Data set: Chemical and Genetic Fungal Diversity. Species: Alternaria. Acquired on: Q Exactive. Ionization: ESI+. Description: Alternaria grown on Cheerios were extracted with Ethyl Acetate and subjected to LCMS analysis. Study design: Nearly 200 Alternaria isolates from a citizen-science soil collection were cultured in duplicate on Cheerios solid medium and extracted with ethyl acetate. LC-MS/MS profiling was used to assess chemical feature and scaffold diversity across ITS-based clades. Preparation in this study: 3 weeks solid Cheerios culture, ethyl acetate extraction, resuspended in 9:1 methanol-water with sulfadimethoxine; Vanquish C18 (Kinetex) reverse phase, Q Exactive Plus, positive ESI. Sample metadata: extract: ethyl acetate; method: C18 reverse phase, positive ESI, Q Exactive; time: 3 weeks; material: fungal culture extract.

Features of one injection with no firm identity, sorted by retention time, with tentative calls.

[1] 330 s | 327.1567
	81.0698: 1 [C6H9+]
	95.0855: 1 [C7H11+]
	98.9842: 1
	107.0854: 1 [C8H11+]
	109.1013: 1 [C8H13+]
	121.1009: 1 [C9H13+]
	123.1170: 1 [C9H15+]
	253.9985: 3
	272.0088: 1
	327.1559: 100 [C18H24NaO4+ (precursor)]
Call: Best ion formula, uncertain: C18H24NaO4+. (p = 0.69).
Possible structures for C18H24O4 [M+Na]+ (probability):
  C=C1CCC(C2CC(=O)OC2=O)C(=O)CCC2C1CC2(C)C, p=10%
  COc1cc2c(cc1O)C1(C)CCC(O)C(C)(C)C1CC2=O, p=5%
  something else, p=85%

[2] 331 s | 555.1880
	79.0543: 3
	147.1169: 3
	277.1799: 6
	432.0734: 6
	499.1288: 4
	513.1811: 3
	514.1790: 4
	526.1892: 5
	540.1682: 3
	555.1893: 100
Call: Low-mass fragments fit 147.1169 C11H15+, 79.0543 C6H7+.

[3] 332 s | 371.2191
	69.0448: 23
	101.0598: 30 [C5H9O2+]
	111.0442: 31 [C6H7O2+]
	129.0547: 53 [C6H9O3+]
	138.0551: 70
	147.0653: 72 [C6H11O4+]
	163.0366: 35 [C7H8NaO3+]
	308.1238: 32
	330.1187: 91
	371.2186: 100 [C21H32NaO4+ (precursor)]
Call: Likely formula C21H32O4 ([M+Na]+, ion C21H32NaO4+). This scan alone may not settle the call. (p = 0.88)

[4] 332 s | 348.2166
	81.0700: 3
	109.1012: 3
	123.0441: 3
	163.1117: 5 [C11H15O+]
	181.0496: 7 [C9H9O4+]
	221.1171: 3
	248.1044: 10 [C14H16O4+•]
	303.1590: 100 [C18H23O4+]
	304.1624: 11
	331.2266: 3
Call: Best ion formula, uncertain: C20H30NO4+. (p = 0.59)

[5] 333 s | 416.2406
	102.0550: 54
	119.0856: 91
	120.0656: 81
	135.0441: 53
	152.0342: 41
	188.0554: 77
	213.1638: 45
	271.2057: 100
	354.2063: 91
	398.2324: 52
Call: Formula candidates: C22H35NNaO5+, score 0.13. Low-mass fragments fit 120.0656 C4H10NO3+, 119.0856 C9H11+, 102.0550 C4H8NO2+.

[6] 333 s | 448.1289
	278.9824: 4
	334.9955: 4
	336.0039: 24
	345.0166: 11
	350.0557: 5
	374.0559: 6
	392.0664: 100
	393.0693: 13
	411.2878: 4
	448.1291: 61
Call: Likely metal adduct ion. (p = 0.50)

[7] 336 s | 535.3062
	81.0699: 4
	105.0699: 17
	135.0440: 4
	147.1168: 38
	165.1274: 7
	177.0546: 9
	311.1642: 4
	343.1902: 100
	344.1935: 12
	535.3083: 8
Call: Formula candidates: C33H43O6+, score 0.79. Assuming C33H43O6+: fragment formulas: 343.1902 C21H27O4+, 177.0546 C10H9O3+, 165.1274 C11H17O+, 147.1168 C11H15+, 105.0699 C8H9+, 81.0699 C6H9+.

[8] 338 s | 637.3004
	179.0338: 2
	197.0448: 2
	246.0886: 4
	257.1538: 3
	301.1433: 28 [C18H21O4+]
	302.1470: 3
	319.1539: 100 [C18H23O5+]
	320.1573: 11
	336.1571: 2
Call: Likely formula C18H22O5 ([2M+H]+, ion C36H45O10+). This ion alone may not settle the call. (p = 0.79)

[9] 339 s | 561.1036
	220.0945: 23
	273.0396: 25 [C14H9O6+]
	287.1643: 58
	481.0922: 34 [C28H17O8+]
	497.0869: 49 [C28H17O9+]
	499.1028: 23 [C28H19O9+]
	515.0978: 19 [C28H19O10+]
	525.0822: 21 [C29H17O10+]
	543.0925: 58 [C29H19O11+]
	561.1028: 100 [C29H21O12+ (precursor)]
Call: Likely formula C29H20O12 ([M+H]+, ion C29H21O12+). (p = 0.95).
Possible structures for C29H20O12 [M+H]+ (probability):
  Alternarlactone B, COc1cc(O)c2c(c1)C1=CC(=O)C3(O)Oc4c(O)cc5oc(=O)c6c(O)cc(OC)cc6c5c4C3C1(C)OC2=O, p=13%
  Verrulactone E, COc1cc(O)c2c(c1)C1=CC(=O)C3(O)c4c(OC)cc(O)c5c(=O)oc6cc(O)c(O)c(c6c45)C3C1(C)OC2=O, p=10%
  something else, p=77%

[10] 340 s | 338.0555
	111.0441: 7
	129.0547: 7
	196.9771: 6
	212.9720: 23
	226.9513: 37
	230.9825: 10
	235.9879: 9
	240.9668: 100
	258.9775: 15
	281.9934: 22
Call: Likely inorganic or metal-containing ion. (p = 0.80)

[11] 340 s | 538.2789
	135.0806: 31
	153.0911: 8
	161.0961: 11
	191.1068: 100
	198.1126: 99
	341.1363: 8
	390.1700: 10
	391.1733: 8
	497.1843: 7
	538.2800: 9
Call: Low-mass fragments fit 153.0911 C9H13O2+, 135.0806 C9H11O+.

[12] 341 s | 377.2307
	59.0607: 32
	74.0965: 100
	95.0492: 28 [C6H7O+]
	123.0441: 39 [C7H7O2+]
	155.0703: 19 [C8H11O3+]
	223.1692: 23 [C14H23O2+]
	309.1849: 19 [C21H25O2+]
	336.1570: 24
	359.2217: 23 [C22H31O4+]
	377.2331: 42 [C22H33O5+ (precursor)]
Call: Likely formula C22H32O5 ([M+H]+, ion C22H33O5+). This scan alone may not settle the call. (p = 0.70)

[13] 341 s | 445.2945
	313.2162: 21 [C21H29O2+]
	334.0087: 23
	343.0209: 11
	390.0713: 99
	391.2629: 17 [C27H35O2+]
	409.2736: 100 [C27H37O3+]
	410.2772: 18
	427.0594: 12
	427.2841: 35 [C27H39O4+]
	445.2946: 47 [C27H41O5+ (precursor)]
Call: Likely formula C27H40O5 ([M+H]+, ion C27H41O5+). (p = 0.79)

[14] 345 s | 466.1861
	120.0445: 39 [C7H6NO+]
	172.0393: 86 [C10H6NO2+]
	175.0754: 62 [C11H11O2+]
	190.0500: 100 [C10H8NO3+]
	217.1223: 21 [C14H17O2+]
	218.0449: 46 [C11H8NO4+]
	233.1173: 38 [C14H17O3+]
	364.1179: 27 [C21H18NO5+]
	406.1648: 97 [C24H24NO5+]
	466.1855: 23 [C26H28NO7+ (precursor)]
Call: Likely formula C26H27NO7 ([M+H]+, ion C26H28NO7+). (p = 0.80)

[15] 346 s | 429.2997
	85.0648: 31 [C5H9O+]
	113.0598: 29 [C6H9O2+]
	214.1075: 26
	231.1745: 19 [C16H23O+]
	269.1902: 53 [C19H25O+]
	353.2475: 17 [C24H33O2+]
	393.2788: 25 [C27H37O2+]
	411.2893: 100 [C27H39O3+]
	412.2885: 40
	429.3000: 61 [C27H41O4+ (precursor)]
Call: Likely formula C27H40O4 ([M+H]+, ion C27H41O4+). Likely class: Steroids and steroid derivatives. (p = 0.79)
